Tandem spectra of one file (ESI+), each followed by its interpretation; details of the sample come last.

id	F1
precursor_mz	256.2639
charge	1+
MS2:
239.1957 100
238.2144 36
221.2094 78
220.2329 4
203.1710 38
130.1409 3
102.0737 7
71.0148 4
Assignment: Tentative composition C16H34NO+. This scan alone may not settle the call. Elutes at 10.0 min.

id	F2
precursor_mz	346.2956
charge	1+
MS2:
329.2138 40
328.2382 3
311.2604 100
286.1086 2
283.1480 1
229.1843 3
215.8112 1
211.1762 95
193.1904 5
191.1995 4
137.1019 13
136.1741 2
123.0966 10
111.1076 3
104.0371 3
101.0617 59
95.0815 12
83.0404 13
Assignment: Tentative composition C19H40NO4+. This scan alone may not settle the call. Elutes at 10.1 min.

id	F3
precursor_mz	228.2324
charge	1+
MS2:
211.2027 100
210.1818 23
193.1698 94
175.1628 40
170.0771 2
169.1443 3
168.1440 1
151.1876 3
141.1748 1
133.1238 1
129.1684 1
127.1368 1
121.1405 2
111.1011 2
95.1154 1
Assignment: Tentative composition C14H30NO+. This scan alone may not settle the call. Some main peaks are unassigned, so the spectrum may be mixed. Elutes at 10.1 min.

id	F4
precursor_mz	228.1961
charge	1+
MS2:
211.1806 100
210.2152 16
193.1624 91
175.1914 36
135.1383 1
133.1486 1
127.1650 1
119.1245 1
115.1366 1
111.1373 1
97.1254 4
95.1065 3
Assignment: Ion formula C13H26NO2+; adduct and structure open. This scan alone may not settle the call. Elutes at 10.2 min.

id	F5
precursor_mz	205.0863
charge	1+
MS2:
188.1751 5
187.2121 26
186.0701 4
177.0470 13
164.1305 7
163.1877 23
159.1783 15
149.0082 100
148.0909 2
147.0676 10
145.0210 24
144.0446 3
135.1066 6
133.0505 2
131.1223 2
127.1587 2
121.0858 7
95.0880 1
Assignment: Tentative composition C12H13O3+. This scan alone may not settle the call. Some main peaks are unassigned, so the spectrum may be mixed. Elutes at 10.3 min.

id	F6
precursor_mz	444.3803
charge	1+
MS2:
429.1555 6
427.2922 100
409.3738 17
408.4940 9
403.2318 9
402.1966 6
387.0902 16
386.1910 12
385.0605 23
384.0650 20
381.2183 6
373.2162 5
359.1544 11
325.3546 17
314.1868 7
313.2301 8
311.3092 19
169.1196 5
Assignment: Likely siloxane background ion. This scan alone may not settle the call. Elutes at 10.4 min.

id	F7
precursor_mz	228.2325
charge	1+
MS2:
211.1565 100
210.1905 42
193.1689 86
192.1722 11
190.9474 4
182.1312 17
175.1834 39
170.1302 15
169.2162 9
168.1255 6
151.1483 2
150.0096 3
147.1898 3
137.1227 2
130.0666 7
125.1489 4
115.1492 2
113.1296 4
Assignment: Tentative composition C14H30NO+. This scan alone may not settle the call. Some main peaks are unassigned, so the spectrum may be mixed. Elutes at 10.4 min.

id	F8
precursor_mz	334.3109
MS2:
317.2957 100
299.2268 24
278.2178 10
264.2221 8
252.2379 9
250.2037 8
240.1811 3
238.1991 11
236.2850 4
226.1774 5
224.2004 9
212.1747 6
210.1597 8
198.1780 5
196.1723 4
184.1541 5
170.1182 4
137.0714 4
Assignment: Tentative composition C22H40NO+. This scan alone may not settle the call. Some main peaks are unassigned, so the spectrum may be mixed. Elutes at 10.5 min.

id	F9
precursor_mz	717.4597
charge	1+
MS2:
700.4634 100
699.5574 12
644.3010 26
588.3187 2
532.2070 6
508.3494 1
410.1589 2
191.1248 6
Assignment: Tentative composition C42H61N4O6+. This scan alone may not settle the call. Some main peaks are unassigned, so the spectrum may be mixed. Elutes at 10.5 min.

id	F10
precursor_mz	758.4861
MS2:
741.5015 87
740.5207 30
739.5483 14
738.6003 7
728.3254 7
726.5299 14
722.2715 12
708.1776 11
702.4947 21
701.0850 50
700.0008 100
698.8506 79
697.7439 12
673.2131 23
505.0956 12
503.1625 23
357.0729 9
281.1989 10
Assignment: Tentative composition C44H64N5O6+. Another ion of the same compound would help confirm this. Elutes at 10.6 min.

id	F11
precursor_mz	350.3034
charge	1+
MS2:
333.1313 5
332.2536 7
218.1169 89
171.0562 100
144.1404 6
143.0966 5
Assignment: Ion formula C20H41NNaO2+; adduct and structure open. Another ion of the same compound would help confirm this. Elutes at 10.8 min.

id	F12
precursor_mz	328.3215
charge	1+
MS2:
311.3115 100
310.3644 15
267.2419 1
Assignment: Tentative composition C20H42NO2+. Some main peaks are unassigned, so the spectrum may be mixed. Elutes at 10.9 min.

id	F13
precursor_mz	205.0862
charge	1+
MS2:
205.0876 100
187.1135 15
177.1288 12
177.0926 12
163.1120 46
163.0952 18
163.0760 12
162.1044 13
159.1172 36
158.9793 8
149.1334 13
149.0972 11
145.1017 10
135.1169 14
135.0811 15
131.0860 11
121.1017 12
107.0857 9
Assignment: Tentative composition C12H13O3+. This scan alone may not settle the call. Elutes at 10.9 min.

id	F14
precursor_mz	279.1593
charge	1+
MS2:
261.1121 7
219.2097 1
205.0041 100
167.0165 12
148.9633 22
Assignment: Tentative composition C16H23O4+. Some main peaks are unassigned, so the spectrum may be mixed. Elutes at 11.2 min.

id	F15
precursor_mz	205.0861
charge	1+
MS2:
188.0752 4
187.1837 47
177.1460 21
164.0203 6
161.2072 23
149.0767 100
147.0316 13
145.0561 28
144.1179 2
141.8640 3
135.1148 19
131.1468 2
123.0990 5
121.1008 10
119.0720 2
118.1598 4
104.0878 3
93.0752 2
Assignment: Tentative composition C12H13O3+. This scan alone may not settle the call. Some main peaks are unassigned, so the spectrum may be mixed. Elutes at 11.3 min.

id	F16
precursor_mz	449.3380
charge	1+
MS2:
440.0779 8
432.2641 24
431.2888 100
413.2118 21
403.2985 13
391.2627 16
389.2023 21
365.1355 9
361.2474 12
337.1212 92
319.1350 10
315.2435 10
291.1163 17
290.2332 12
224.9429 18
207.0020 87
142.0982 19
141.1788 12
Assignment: Tentative composition C26H45N2O4+. This scan alone may not settle the call. Some main peaks are unassigned, so the spectrum may be mixed. Elutes at 11.5 min.

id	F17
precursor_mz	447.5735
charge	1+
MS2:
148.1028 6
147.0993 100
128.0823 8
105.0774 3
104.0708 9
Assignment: Small ions: 128.0823 C5H10N3O+, 104.0708 C4H10NO2+. Elutes at 11.6 min.

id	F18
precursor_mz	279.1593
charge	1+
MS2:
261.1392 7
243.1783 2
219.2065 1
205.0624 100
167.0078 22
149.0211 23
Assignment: Ion formula C16H23O4+; adduct and structure open. This scan alone may not settle the call. Some main peaks are unassigned, so the spectrum may be mixed. Elutes at 11.7 min.

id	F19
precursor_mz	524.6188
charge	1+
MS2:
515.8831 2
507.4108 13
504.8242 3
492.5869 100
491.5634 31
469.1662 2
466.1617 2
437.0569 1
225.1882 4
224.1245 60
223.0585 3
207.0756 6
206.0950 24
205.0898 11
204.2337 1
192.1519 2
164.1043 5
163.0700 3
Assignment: Likely inorganic or metal-containing ion. This scan alone may not settle the call. Elutes at 11.9 min.

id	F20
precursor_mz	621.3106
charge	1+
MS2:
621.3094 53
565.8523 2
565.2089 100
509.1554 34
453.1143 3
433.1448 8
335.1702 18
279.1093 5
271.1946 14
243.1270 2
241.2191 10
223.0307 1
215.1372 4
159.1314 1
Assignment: Ion formula C33H51O7P2+; adduct and structure open. This scan alone may not settle the call. Some main peaks are unassigned, so the spectrum may be mixed. Elutes at 12.1 min.

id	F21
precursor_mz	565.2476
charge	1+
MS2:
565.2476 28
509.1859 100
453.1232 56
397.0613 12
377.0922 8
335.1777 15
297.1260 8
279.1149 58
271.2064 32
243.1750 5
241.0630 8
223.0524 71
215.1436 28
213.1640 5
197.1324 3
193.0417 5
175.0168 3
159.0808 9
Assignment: Tentative composition C29H43O7P2+. Elutes at 12.1 min.
Peak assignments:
565.2476 precursor
509.1859 C25H35O7P2+ (C4H8 lost)
453.1232 C21H27O7P2+
397.0613 C17H19O7P2+
377.0922 C15H23O7P2+
335.1777 C19H28O3P+
297.1260 C15H22O4P+
279.1149 C15H20O3P+
271.2064 C19H27O+
243.1750 C17H23O+
241.0630 C11H14O4P+
223.0524 C11H12O3P+
215.1436 C15H19O+
213.1640 C16H21+
159.0808 C11H11O+

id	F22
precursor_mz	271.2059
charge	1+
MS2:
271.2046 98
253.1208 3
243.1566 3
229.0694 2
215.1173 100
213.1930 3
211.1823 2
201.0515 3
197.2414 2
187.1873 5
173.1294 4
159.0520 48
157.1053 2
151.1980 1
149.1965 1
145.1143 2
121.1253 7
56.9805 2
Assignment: Ion formula C19H27O+; adduct and structure open. This scan alone may not settle the call. Some main peaks are unassigned, so the spectrum may be mixed. Elutes at 12.2 min.

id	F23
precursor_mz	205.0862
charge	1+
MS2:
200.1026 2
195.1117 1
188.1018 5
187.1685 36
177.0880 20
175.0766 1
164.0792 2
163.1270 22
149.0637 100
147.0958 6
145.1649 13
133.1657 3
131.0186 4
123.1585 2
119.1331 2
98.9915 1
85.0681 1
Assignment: Tentative composition C12H13O3+. This scan alone may not settle the call. Some main peaks are unassigned, so the spectrum may be mixed. Elutes at 12.3 min.

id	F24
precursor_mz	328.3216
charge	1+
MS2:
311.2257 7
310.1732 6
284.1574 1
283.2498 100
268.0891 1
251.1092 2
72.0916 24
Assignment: Tentative composition C20H42NO2+. Elutes at 12.4 min.

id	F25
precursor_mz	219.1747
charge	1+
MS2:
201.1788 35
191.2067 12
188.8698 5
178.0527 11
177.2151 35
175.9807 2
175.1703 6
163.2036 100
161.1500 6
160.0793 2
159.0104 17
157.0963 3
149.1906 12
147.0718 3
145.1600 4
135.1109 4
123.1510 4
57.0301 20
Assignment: Tentative composition C15H23O+. This scan alone may not settle the call. Some main peaks are unassigned, so the spectrum may be mixed. Elutes at 12.5 min.

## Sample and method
Instrument: LTQ Velos ETD
Run type: pooled QC
Method: lipidomics LC-MS/MS positive mode
Data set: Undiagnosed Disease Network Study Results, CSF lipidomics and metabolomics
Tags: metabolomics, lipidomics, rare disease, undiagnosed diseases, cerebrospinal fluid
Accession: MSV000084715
